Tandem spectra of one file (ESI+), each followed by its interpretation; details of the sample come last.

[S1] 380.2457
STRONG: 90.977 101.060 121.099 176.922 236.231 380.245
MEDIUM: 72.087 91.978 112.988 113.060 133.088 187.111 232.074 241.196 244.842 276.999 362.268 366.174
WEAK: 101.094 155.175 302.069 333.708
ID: Fragments with one fitting formula: 113.060 C6H9O2+, 101.060 C5H9O2+. Elutes at 20.6 min.

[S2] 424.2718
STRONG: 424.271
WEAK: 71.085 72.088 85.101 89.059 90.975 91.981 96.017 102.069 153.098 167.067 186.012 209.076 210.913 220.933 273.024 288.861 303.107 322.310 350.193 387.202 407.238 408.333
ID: Fragments with one fitting formula: 89.059 C4H9O2+, 85.101 C6H13+, 71.085 C5H11+. Commonly read as 89.059 (polyethylene glycol unit), though other structures fit. Elutes at 20.6 min.

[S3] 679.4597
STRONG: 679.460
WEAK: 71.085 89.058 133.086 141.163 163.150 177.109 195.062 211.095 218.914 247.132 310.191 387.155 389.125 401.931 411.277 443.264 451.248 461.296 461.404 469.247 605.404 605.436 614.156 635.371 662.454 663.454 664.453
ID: Fragments with one fitting formula: 141.163 C10H21+, 133.086 C6H13O3+, 71.085 C5H11+. Commonly read as 133.086 (polyethylene glycol unit), though other structures fit. Elutes at 20.5 min.

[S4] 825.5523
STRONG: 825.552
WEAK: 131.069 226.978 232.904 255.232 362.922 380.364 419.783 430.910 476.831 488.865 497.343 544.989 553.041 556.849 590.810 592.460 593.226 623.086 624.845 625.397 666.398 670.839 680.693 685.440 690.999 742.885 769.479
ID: Tentative composition C40H82NaO15+. This ion alone may not settle the call. Elutes at 20.6 min.

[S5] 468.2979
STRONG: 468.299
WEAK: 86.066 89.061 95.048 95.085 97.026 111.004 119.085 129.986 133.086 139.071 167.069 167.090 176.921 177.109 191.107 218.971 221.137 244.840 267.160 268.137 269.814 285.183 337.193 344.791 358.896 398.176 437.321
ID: Fragments with one fitting formula: 119.085 C9H11+, 95.085 C7H11+. Elutes at 20.6 min.

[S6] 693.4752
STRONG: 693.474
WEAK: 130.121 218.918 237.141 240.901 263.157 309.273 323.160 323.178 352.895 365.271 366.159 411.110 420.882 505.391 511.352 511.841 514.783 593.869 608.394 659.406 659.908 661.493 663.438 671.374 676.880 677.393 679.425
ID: Ion formula C34H70NaO12+; adduct and structure open. This ion alone may not settle the call. Elutes at 20.5 min.

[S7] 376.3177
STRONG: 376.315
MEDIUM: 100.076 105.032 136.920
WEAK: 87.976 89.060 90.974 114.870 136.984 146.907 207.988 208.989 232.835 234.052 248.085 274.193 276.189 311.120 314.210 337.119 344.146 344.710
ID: Fragments with one fitting formula: 100.076 C5H10NO+, 89.060 C4H9O2+. Commonly read as 89.060 (polyethylene glycol unit), though other structures fit. Elutes at 20.7 min.

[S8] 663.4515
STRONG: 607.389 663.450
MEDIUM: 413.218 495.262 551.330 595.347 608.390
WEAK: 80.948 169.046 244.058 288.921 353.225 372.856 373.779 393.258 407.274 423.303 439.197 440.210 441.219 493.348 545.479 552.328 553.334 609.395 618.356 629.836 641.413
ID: Tentative composition C42H64O4P+. This scan alone may not settle the call. Elutes at 20.6 min.
Assigned peaks: 663.450 C42H64O4P+ precursor | 607.389 C38H56O4P+ (C4H8 lost) | 551.330 C34H48O4P+ (C8H16 lost) | 441.219 C26H34O4P+

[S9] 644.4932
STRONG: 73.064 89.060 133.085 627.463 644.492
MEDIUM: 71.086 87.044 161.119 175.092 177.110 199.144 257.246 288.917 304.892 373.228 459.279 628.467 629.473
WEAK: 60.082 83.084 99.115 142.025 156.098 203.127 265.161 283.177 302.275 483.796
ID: Tentatively CCCCCCCCCCCCOCCOCCOCCOCCOCCOCCOCCOCCOCCOCCO or a related isomer (C32H66O11, [M+NH4]+). Class: Organooxygen compounds. Elutes at 20.6 min.
Structure candidates for C32H66O11 [M+NH4]+, most likely first: CCCCCCCCCCCCOCCOCCOCCOCCOCCOCCOCCOCCOCCOCCO, p=0.69 | CCCCCCOCCOCCOCCOCCOCCOCCOCCOCCOCCOCCOCCCCCC, p=0.04 | CCCCCCCOCCOCCOCCOCCOCCOCCOCCOCCOCCOCCOCCCCC, p=0.03 | CCCCCCCCCCCCC(O)COCCOCCOCCOCCOCCOCCOCCOCCOCCO, p=0.03 | something else, p=0.21
Assigned peaks: 644.492 C32H70NO11+ precursor | 459.279 C20H43O11+ (C12H27N lost) | 257.246 C16H33O2+ | 203.127 C10H19O4+ | 133.085 C6H13O3+ | 89.060 C4H9O2+ | 87.044 C4H7O2+ | 73.064 C4H9O+ | 71.086 C5H11+

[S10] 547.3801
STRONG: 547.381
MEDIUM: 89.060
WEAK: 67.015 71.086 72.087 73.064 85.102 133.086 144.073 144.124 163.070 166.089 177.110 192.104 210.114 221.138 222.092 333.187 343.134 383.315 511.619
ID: Likely formula C27H56O9 ([M+Na]+, ion C27H56NaO9+). This ion alone may not settle the call. Elutes at 20.5 min.
Assigned peaks: 547.381 C27H56NaO9+ precursor | 383.315 C21H44NaO4+ (C6H12O5 lost) | 333.187 C14H30NaO7+ | 221.138 C10H21O5+ | 133.086 C6H13O3+ | 89.060 C4H9O2+ | 85.102 C6H13+ | 73.064 C4H9O+ | 71.086 C5H11+ | 67.015 C2H4NaO+

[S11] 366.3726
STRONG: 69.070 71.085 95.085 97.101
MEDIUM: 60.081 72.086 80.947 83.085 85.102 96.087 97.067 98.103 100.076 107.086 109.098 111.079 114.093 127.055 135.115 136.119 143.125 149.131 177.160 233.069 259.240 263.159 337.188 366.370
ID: Tentative composition C24H48NO+. Elutes at 20.8 min.
Assigned peaks: 366.370 C24H48NO+ precursor | 111.079 C7H11O+ | 107.086 C8H11+ | 100.076 C5H10NO+ | 97.101 C7H13+ | 95.085 C7H11+ | 83.085 C6H11+ | 71.085 C5H11+ | 69.070 C5H9+ | 60.081 C3H10N+

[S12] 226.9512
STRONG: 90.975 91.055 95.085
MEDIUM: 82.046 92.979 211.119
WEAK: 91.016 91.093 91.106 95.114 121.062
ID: No confident match or formula. Elutes at 20.7 min.

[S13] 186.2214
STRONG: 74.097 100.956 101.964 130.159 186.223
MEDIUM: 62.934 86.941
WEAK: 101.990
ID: Ion formula C12H28N+; adduct and structure open. Elutes at 20.5 min.

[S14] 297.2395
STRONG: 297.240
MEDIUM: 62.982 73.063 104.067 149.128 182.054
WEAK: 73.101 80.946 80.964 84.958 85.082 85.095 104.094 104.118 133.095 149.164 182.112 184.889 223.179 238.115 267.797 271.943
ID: Fragments with one fitting formula: 149.128 C6H17N2O2+, 104.118 C4H14N3+, 73.101 C5H13+. Elutes at 20.7 min.

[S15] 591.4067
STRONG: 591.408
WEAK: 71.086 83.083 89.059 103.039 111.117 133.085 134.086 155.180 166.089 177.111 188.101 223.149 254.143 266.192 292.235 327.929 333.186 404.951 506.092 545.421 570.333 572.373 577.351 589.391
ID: Tentative composition C29H60NaO10+. This scan alone may not settle the call. Elutes at 20.5 min.

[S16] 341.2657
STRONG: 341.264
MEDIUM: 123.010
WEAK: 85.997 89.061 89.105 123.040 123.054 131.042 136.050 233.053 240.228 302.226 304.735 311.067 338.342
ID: Tentative composition C18H38NaO4+. This ion alone may not settle the call. Elutes at 20.7 min.

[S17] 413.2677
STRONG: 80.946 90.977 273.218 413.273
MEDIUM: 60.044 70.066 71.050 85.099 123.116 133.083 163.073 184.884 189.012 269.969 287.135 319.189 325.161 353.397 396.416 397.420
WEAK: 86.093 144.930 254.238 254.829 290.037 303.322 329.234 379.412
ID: Fragments with one fitting formula: 71.050 C4H7O+, 70.066 C4H8N+, 60.044 C2H6NO+. Commonly read as 70.066 (proline immonium), though other structures fit. Elutes at 20.7 min.

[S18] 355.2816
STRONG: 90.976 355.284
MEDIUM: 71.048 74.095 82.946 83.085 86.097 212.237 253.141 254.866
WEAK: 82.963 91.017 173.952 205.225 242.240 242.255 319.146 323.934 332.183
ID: Fragments with one fitting formula: 83.085 C6H11+, 74.095 C4H12N+. Elutes at 20.7 min.

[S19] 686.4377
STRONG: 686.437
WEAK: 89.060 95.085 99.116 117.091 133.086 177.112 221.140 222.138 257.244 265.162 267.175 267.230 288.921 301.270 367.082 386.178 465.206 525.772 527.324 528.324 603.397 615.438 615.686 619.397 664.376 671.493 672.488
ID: Fragments with one fitting formula: 133.086 C6H13O3+, 99.116 C7H15+, 95.085 C7H11+, 89.060 C4H9O2+. Commonly read as 133.086 (polyethylene glycol unit), 89.060 (polyethylene glycol unit), though other structures fit. Elutes at 20.5 min.

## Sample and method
Species: Homo sapiens
MS platform: 6540 Q-TOF LC/MS
Treatment: anti-CD3/CD28 antibodies
Material: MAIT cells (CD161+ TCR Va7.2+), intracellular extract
Time: 16 h
Data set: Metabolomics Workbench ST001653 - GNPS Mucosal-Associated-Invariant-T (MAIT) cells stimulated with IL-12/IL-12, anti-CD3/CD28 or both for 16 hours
